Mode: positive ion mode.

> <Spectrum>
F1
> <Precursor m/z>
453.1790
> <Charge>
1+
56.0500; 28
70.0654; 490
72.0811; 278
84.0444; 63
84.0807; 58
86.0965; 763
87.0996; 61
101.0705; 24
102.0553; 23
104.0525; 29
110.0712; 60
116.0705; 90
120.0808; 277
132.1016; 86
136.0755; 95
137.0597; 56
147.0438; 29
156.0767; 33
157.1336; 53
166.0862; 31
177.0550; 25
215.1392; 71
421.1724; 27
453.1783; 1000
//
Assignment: Small ions: 116.0705 C5H10NO2+, 86.0965 C5H12N+, 84.0444 C4H6NO+, 72.0811 C4H10N+, 70.0654 C4H8N+. Commonly read as 70.0654 (proline immonium), though other structures fit. Tentative formulas, best first: C23H25N4O6+ (91% of fragment height). Elutes at 172 s.

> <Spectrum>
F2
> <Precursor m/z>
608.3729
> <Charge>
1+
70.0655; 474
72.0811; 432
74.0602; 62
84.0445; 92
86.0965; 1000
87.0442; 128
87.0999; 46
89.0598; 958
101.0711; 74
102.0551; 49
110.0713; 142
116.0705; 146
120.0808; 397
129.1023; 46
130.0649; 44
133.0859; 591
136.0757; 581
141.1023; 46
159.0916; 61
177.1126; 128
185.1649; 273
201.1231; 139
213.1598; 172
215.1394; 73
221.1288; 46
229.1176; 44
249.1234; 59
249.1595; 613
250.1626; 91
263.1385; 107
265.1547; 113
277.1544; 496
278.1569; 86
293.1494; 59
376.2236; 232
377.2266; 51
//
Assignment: Small ions: 116.0705 C5H10NO2+, 89.0598 C4H9O2+, 86.0965 C5H12N+, 72.0811 C4H10N+, 70.0655 C4H8N+. Commonly read as 89.0598 (polyethylene glycol unit), 86.0965 (leucine or isoleucine immonium), 70.0655 (proline immonium), though other structures fit. Elutes at 148 s.

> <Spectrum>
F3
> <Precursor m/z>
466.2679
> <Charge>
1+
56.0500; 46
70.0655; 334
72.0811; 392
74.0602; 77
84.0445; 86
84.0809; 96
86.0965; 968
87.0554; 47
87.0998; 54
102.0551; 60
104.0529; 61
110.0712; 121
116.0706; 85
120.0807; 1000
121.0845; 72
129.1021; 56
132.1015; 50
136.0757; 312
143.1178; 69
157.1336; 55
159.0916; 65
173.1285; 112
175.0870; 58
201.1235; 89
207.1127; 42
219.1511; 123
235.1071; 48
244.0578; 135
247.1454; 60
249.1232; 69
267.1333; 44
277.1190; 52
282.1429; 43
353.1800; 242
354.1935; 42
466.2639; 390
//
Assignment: Small ions: 86.0965 C5H12N+, 84.0809 C5H10N+, 84.0445 C4H6NO+, 72.0811 C4H10N+, 70.0655 C4H8N+. Commonly read as 86.0965 (leucine or isoleucine immonium), 70.0655 (proline immonium), though other structures fit. Elutes at 139 s.

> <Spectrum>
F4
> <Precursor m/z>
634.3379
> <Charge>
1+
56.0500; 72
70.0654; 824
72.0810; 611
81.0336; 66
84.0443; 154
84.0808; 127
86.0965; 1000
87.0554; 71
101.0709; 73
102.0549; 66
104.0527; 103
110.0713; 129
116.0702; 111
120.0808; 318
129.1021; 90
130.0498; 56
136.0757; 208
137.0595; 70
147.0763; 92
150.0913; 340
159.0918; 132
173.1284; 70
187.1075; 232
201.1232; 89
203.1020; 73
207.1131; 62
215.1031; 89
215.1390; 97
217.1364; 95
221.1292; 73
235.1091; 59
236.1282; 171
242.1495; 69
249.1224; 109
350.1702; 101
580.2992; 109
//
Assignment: Small ions: 159.0918 C10H11N2+, 86.0965 C5H12N+, 84.0443 C4H6NO+, 72.0810 C4H10N+, 70.0654 C4H8N+. Commonly read as 86.0965 (leucine or isoleucine immonium), 84.0443 (glutamate or glutamine fragment), 70.0654 (proline immonium), though other structures fit. Elutes at 143 s.

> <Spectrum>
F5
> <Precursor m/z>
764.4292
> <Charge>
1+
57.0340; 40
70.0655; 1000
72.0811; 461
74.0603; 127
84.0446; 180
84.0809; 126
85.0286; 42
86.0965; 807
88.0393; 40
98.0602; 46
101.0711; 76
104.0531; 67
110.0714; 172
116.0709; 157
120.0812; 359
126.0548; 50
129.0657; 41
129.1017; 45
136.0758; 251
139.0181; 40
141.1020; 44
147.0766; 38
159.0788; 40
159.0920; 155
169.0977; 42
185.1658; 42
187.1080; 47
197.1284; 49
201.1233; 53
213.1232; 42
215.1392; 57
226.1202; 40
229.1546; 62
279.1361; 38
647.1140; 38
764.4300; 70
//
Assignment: Small ions: 136.0758 C8H10NO+, 86.0965 C5H12N+, 84.0446 C4H6NO+, 72.0811 C4H10N+, 70.0655 C4H8N+. Commonly read as 136.0758 (tyrosine immonium), 86.0965 (leucine or isoleucine immonium), 84.0446 (glutamate or glutamine fragment), though other structures fit. Elutes at 152 s.

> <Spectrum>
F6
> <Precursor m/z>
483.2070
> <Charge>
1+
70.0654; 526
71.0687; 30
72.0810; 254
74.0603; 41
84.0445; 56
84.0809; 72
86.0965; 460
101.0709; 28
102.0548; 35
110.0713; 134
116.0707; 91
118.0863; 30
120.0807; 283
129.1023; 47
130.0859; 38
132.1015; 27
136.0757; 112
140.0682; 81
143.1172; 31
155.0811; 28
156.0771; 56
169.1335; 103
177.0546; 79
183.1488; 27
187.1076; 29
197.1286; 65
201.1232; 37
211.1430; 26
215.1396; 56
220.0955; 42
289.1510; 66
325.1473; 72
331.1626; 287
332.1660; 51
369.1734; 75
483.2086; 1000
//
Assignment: Small ions: 116.0707 C5H10NO2+, 86.0965 C5H12N+, 84.0809 C5H10N+, 72.0810 C4H10N+, 70.0654 C4H8N+. Commonly read as 86.0965 (leucine or isoleucine immonium), 70.0654 (proline immonium), though other structures fit. Elutes at 144 s.

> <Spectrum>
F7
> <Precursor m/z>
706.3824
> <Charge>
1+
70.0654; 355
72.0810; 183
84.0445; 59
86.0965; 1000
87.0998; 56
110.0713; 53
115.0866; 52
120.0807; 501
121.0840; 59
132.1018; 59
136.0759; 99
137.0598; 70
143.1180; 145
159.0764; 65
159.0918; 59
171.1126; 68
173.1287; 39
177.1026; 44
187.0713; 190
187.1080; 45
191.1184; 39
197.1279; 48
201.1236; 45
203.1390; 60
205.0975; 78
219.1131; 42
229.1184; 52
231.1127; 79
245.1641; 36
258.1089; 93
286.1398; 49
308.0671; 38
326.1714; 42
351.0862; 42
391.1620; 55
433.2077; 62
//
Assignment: Small ions: 143.1180 C7H15N2O+, 136.0759 C8H10NO+, 86.0965 C5H12N+, 72.0810 C4H10N+, 70.0654 C4H8N+. Commonly read as 86.0965 (leucine or isoleucine immonium), 70.0654 (proline immonium), though other structures fit. Elutes at 171 s.

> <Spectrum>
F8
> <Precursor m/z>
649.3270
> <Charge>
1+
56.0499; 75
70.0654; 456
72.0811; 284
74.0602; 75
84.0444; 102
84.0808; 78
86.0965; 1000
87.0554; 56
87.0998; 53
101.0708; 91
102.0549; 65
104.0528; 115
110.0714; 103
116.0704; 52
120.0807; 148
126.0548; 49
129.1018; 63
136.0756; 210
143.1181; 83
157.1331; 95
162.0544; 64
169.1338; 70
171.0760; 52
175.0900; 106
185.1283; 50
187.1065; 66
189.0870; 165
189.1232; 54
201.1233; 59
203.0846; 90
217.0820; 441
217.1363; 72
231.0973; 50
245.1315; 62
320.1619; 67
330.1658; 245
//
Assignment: Small ions: 101.0708 C4H9N2O+, 86.0965 C5H12N+, 84.0444 C4H6NO+, 72.0811 C4H10N+, 70.0654 C4H8N+. Commonly read as 86.0965 (leucine or isoleucine immonium), 70.0654 (proline immonium), though other structures fit. Elutes at 142 s.

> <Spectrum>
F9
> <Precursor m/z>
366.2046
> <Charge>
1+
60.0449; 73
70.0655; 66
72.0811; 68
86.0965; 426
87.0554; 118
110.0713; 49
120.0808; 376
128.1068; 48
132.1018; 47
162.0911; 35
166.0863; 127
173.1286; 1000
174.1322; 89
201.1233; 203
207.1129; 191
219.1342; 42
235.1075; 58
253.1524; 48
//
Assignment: Assigned ions: 173.1286 C8H17N2O2+, 86.0965 C5H12N+. [M+H]+ of C18H27N3O5; a weak lead is Ser-Leu-Phe, CC(C)CC(NC(=O)C(N)CO)C(=O)NC(Cc1ccccc1)C(=O)O or something close to it. Class: Polypeptides. (p = 0.53). Elutes at 148 s.
Candidates for C18H27N3O5 [M+H]+, with the chance of each: 0.26 Ser-Leu-Phe, CC(C)CC(NC(=O)C(N)CO)C(=O)NC(Cc1ccccc1)C(=O)O; 0.07 Ser-Ile-Phe, CCC(C)C(NC(=O)C(N)CO)C(=O)NC(Cc1ccccc1)C(=O)O; 0.67 something else

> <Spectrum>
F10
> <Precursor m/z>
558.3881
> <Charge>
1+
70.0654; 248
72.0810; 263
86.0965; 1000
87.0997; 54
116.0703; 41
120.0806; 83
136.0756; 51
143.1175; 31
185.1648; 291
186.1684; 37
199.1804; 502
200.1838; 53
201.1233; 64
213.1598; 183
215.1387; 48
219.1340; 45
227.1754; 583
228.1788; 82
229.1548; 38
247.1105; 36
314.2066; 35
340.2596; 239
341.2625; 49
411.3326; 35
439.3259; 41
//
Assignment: Main product ions: 227.1754 C12H23N2O2+, 86.0965 C5H12N+. [M+H]+ of C27H51N5O7; a weak lead is CCC(C)C(NC(=O)C(N)CC(C)C)C(=O)NC(CO)C(=O)NC(CC(C)C)C(=O)NC(CC(C)C)C(=O)O or something close to it. (p = 0.51). Elutes at 160 s.

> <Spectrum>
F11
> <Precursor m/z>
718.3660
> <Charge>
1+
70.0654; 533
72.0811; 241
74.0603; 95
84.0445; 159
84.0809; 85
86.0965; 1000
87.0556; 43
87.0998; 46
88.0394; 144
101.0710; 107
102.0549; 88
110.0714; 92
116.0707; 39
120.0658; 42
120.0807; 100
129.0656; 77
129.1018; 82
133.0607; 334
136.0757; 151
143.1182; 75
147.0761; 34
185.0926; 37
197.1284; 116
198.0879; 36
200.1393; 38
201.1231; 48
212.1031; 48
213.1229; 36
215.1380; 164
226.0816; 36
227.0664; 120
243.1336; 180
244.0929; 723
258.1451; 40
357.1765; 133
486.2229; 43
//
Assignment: Small ions: 88.0394 C3H6NO2+, 86.0965 C5H12N+, 84.0445 C4H6NO+, 72.0811 C4H10N+, 70.0654 C4H8N+. Commonly read as 86.0965 (leucine or isoleucine immonium), 84.0445 (glutamate or glutamine fragment), 70.0654 (proline immonium), though other structures fit. Elutes at 130 s.

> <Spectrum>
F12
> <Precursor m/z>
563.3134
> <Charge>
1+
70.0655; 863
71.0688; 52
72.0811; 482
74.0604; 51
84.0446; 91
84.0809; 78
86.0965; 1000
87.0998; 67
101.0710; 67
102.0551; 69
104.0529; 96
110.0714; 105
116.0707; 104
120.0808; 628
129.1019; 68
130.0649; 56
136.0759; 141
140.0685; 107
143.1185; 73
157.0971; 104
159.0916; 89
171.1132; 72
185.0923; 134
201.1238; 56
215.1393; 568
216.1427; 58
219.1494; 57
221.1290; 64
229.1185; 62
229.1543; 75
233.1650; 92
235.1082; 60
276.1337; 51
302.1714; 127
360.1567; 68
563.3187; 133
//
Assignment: Small ions: 136.0759 C8H10NO+, 116.0707 C5H10NO2+, 86.0965 C5H12N+, 72.0811 C4H10N+, 70.0655 C4H8N+. Commonly read as 86.0965 (leucine or isoleucine immonium), 70.0655 (proline immonium), though other structures fit. Tentative formulas, best first: C30H47N2O6S+ (93% of fragment height). Elutes at 148 s.

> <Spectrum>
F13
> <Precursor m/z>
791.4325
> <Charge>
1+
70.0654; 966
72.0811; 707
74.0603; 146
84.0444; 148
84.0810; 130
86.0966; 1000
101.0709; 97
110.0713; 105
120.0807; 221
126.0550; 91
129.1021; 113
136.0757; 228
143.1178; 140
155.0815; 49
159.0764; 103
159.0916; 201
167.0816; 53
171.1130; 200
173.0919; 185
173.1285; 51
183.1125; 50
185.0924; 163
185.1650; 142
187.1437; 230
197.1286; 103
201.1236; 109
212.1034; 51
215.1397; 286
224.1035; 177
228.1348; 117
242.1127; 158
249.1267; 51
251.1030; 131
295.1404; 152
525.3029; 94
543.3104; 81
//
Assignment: Small ions: 159.0916 C10H11N2+, 136.0757 C8H10NO+, 86.0966 C5H12N+, 72.0811 C4H10N+, 70.0654 C4H8N+. Commonly read as 159.0916 (tryptophan immonium), 136.0757 (tyrosine immonium), 86.0966 (leucine or isoleucine immonium), though other structures fit. Elutes at 151 s.

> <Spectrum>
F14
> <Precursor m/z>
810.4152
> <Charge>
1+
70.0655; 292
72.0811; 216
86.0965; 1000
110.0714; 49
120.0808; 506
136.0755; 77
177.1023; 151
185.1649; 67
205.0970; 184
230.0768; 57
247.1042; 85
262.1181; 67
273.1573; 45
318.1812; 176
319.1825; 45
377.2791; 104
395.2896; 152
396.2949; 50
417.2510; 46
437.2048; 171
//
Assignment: Small ions: 86.0965 C5H12N+, 72.0811 C4H10N+, 70.0655 C4H8N+. Commonly read as 86.0965 (leucine or isoleucine immonium), 70.0655 (proline immonium), though other structures fit. Elutes at 171 s.

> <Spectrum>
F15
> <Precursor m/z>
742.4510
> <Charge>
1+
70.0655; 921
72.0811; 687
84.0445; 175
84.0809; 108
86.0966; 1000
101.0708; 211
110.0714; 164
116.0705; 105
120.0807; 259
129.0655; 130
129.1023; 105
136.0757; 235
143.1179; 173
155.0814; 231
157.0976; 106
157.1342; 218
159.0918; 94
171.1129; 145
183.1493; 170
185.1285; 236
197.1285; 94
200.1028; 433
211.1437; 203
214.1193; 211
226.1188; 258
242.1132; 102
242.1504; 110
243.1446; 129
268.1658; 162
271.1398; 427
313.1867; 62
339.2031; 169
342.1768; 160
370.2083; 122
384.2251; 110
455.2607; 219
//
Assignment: Small ions: 157.1342 C8H17N2O+, 101.0708 C4H9N2O+, 86.0966 C5H12N+, 72.0811 C4H10N+, 70.0655 C4H8N+. Commonly read as 86.0966 (leucine or isoleucine immonium), 70.0655 (proline immonium), though other structures fit. Elutes at 152 s.

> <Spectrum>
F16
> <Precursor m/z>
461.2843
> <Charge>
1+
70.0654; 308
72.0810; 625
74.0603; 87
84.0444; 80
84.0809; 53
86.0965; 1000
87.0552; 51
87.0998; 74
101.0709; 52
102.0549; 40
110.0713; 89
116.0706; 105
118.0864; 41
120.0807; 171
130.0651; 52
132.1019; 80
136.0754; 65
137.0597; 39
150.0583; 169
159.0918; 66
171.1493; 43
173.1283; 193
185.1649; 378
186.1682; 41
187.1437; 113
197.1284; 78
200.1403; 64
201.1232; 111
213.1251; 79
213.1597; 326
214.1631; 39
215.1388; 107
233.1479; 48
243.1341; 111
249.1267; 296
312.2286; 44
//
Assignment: Small ions: 116.0706 C5H10NO2+, 86.0965 C5H12N+, 74.0603 C3H8NO+, 72.0810 C4H10N+, 70.0654 C4H8N+. Commonly read as 86.0965 (leucine or isoleucine immonium), 70.0654 (proline immonium), though other structures fit. Elutes at 141 s.

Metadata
Organism or sample type: Mus musculus
Acquired on: Q Exactive
This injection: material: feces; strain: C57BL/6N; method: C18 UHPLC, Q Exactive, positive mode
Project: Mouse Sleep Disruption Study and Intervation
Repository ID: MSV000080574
